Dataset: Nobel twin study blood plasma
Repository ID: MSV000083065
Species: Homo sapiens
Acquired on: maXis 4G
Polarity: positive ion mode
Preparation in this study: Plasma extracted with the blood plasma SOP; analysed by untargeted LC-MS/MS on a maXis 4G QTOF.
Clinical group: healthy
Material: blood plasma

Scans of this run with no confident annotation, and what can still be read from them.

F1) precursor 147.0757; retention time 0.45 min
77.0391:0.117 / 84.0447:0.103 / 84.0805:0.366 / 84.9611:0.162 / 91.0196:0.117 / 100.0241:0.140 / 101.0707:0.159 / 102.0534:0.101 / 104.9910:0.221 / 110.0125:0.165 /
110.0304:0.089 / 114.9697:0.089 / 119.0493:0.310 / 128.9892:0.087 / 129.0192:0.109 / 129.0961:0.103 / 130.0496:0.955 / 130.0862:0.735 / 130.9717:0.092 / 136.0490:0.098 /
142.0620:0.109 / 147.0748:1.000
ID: Precursor loses NH3 to 130.0496, CH3NO to 102.0534, CH2O2 to 101.0707. By mass alone: 130.0496 C5H8NO3+, 101.0707 C4H9N2O+, 84.0805 C5H10N+, 84.0447 C4H6NO+. Possible markers: 84.0805 (lysine or pipecolate immonium).

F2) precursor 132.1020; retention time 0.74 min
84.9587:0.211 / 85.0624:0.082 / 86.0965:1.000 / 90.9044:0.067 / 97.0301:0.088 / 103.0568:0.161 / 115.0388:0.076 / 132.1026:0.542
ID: [M+H]+ of C6H13NO2; a weak lead is Leucine, CC(C)CC(N)C(=O)O or something close to it. Likely class: Carboxylic acids and derivatives. Estimated probability 0.59.
Peak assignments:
- 132.1026: precursor
- 86.0965: C5H12N+ (loss of CH2O2)
Possible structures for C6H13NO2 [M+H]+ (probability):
- Leucine, CC(C)CC(N)C(=O)O (0.59)
- Isoleucine, CCC(C)C(N)C(=O)O (0.06)
- something else (0.35)

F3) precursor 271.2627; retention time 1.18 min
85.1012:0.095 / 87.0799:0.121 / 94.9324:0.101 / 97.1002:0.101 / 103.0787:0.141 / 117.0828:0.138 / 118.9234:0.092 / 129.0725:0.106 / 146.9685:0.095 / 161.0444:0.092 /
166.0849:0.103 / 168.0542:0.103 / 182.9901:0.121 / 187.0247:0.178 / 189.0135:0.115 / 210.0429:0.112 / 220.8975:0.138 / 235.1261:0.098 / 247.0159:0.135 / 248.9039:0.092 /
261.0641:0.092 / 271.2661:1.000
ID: By mass alone: 87.0799 C5H11O+, 85.1012 C6H13+.

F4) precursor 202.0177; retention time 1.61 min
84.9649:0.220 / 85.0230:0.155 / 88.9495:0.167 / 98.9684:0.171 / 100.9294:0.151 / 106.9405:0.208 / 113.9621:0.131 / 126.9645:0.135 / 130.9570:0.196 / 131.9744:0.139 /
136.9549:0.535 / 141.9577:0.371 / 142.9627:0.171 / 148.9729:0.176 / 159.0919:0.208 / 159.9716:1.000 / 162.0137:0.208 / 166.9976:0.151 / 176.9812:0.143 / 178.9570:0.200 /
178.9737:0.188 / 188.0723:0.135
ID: Likely inorganic or metal-containing ion. Estimated probability 0.65.

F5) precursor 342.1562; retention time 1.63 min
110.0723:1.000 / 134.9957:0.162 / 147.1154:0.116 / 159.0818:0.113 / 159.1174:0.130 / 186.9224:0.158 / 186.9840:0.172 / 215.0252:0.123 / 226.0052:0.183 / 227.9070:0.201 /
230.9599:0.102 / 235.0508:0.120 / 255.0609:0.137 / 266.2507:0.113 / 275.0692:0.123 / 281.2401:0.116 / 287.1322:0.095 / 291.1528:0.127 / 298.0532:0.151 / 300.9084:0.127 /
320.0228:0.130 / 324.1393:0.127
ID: No confident match or formula.

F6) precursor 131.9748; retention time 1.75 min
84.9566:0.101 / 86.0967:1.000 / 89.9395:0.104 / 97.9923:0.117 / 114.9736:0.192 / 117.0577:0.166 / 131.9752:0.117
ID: Likely inorganic or metal-containing ion. This scan alone may not settle the call. Estimated probability 0.52.

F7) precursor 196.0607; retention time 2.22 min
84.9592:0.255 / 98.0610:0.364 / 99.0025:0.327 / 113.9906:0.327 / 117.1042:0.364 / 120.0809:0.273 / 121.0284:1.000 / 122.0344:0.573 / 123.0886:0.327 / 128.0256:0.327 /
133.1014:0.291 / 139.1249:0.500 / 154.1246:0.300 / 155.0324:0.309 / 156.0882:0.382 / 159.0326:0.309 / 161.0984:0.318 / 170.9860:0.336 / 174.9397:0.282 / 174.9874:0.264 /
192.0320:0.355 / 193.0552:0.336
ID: Ion formula probably C9H10NO4+.

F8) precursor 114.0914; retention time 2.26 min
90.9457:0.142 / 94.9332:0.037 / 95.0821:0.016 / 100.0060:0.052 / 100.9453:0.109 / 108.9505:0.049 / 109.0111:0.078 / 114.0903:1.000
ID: Ion formula C6H12NO+; adduct and structure open.

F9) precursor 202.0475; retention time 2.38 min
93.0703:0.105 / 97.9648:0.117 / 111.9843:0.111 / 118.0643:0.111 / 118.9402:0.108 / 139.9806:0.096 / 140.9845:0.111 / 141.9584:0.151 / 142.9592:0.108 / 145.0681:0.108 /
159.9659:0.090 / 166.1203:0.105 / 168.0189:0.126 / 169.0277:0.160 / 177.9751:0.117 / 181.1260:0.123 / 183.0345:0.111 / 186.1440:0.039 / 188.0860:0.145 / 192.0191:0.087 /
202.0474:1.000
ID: Ion formula C9H9NNaO3+; adduct and structure open. Another ion of the same compound would help confirm this.

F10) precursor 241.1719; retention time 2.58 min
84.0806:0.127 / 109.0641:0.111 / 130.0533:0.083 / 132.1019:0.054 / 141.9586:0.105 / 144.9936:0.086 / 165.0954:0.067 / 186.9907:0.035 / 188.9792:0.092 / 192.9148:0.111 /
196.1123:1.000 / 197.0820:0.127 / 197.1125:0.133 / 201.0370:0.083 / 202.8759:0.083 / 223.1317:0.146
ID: By mass alone: 84.0806 C5H10N+.

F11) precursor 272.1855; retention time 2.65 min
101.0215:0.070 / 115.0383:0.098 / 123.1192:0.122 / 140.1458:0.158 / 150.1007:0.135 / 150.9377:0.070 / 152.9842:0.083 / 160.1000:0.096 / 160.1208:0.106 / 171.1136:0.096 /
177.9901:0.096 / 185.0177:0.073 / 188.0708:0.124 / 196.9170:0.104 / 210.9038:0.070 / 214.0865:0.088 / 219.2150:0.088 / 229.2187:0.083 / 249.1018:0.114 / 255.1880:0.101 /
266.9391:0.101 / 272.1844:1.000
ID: Ion formula probably C14H26NO4+. This scan alone may not settle the call.

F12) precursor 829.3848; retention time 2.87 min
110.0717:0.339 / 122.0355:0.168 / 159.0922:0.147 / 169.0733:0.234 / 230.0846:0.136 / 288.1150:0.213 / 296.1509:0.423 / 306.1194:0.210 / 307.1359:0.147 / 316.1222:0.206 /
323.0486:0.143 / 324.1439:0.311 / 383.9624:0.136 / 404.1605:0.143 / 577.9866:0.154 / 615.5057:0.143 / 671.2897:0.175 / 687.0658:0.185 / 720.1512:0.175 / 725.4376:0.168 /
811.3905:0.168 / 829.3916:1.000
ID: By mass alone: 159.0922 C10H11N2+, 110.0717 C5H8N3+. Possible markers: 159.0922 (tryptophan immonium), 110.0717 (histidine immonium).

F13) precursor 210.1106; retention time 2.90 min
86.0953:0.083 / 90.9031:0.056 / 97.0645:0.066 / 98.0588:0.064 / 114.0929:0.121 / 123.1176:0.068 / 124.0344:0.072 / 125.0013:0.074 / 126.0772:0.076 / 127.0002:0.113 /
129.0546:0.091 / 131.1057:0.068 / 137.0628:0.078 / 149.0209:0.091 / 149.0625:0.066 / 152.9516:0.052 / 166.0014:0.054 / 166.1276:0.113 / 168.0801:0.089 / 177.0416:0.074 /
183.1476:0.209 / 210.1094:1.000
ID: Ion formula probably C9H17NNaO3+. Another ion of the same compound would help confirm this.

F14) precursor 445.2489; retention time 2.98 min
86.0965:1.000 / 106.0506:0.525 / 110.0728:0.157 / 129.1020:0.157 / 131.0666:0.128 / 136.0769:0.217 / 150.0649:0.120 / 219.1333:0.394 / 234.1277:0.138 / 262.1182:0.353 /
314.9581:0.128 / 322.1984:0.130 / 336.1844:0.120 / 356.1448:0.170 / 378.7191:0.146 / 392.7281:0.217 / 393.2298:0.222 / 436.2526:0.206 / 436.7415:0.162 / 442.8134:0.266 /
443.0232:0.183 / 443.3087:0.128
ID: Ion formula probably C28H33N2O3+. This scan alone may not settle the call. Some main peaks are unassigned, so the spectrum may be mixed.

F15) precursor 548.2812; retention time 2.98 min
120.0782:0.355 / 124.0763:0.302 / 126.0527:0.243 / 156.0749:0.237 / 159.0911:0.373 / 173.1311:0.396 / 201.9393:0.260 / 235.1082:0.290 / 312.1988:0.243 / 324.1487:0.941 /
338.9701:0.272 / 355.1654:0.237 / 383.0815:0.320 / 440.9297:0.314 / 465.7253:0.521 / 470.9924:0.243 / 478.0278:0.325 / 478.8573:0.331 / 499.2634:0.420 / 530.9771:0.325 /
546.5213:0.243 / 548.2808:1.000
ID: By mass alone: 159.0911 C10H11N2+. Possible markers: 159.0911 (tryptophan immonium).

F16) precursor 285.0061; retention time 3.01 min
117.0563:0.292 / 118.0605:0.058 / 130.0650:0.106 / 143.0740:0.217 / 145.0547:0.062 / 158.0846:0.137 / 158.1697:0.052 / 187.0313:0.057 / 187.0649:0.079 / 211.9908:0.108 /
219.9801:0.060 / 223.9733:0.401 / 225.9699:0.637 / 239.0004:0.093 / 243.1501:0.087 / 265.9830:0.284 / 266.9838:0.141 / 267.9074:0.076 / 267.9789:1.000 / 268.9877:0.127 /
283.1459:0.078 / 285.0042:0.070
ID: Precursor loses NH3 to 267.9789.

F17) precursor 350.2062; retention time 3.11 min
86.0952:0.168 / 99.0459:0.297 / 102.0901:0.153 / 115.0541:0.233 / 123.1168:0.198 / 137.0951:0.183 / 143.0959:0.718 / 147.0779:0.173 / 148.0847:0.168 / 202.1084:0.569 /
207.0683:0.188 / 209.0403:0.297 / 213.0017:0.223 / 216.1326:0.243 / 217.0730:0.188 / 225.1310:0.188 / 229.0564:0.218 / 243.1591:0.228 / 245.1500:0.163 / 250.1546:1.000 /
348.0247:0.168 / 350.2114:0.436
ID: By mass alone: 123.1168 C9H15+, 115.0541 C9H7+.

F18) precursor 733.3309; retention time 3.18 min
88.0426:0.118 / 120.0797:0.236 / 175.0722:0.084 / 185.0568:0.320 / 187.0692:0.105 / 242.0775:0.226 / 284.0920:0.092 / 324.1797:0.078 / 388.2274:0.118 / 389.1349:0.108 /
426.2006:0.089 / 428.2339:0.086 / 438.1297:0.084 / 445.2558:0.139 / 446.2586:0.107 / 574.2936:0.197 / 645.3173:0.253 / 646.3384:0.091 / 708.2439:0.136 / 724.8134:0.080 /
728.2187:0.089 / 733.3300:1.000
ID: Not annotated.

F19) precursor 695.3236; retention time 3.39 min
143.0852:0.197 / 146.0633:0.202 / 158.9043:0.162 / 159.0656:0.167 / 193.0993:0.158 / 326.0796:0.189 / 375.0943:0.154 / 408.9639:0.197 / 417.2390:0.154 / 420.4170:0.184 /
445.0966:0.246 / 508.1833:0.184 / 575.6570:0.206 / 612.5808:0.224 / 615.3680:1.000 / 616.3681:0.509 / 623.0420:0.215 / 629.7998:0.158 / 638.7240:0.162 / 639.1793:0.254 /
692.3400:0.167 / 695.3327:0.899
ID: Precursor loses SO3 to 615.3680. By mass alone: 143.0852 C11H11+.

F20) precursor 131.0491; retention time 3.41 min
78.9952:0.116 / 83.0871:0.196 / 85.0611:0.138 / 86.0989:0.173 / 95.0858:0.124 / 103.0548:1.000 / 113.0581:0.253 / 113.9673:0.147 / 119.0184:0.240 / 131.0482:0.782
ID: Ion C9H7O+, likely [M+H]+ of C9H6O; structure open.

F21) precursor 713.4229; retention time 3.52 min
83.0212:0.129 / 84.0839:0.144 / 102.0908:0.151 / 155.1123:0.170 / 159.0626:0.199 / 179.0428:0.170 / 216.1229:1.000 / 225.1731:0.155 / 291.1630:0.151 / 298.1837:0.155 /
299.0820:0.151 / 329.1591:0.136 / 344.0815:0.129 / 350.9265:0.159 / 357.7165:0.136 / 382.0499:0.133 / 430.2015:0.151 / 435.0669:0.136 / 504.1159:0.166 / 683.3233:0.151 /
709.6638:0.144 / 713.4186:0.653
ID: By mass alone: 102.0908 C5H12NO+.

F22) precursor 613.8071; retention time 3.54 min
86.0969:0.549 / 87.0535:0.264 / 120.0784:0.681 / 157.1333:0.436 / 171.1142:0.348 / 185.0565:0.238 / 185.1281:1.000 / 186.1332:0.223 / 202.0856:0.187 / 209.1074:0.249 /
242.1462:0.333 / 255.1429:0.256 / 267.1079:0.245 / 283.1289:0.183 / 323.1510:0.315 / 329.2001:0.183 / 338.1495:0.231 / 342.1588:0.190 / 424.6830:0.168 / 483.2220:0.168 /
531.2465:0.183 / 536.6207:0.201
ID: By mass alone: 157.1333 C8H17N2O+, 86.0969 C5H12N+. Possible markers: 86.0969 (leucine or isoleucine immonium).
